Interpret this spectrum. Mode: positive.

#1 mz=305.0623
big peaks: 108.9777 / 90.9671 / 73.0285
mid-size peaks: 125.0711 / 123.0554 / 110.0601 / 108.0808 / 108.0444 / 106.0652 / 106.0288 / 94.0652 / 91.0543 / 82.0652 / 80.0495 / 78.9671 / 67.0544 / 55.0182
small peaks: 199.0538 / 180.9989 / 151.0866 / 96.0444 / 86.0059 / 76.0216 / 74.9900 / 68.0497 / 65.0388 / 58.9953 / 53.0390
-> By mass alone: 96.0444 C5H6NO+, 94.0652 C6H8N+, 91.0543 C7H7+, 82.0652 C5H8N+, 80.0495 C5H6N+, 73.0285 C3H5O2+, 68.0497 C4H6N+, 67.0544 C5H7+, 55.0182 C3H3O+, 53.0390 C4H5+. Often a marker: 91.0543 (benzyl or tropylium); isomers are possible. It comes off at 6.8 min.

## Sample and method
Acquired on: Q Exactive
Sample: run type: standard; method: MS/MS fragmentation, positive mode; material: metabolite standard mixture 3 (sugars, organic acids, phosphates, nucleotides)
Data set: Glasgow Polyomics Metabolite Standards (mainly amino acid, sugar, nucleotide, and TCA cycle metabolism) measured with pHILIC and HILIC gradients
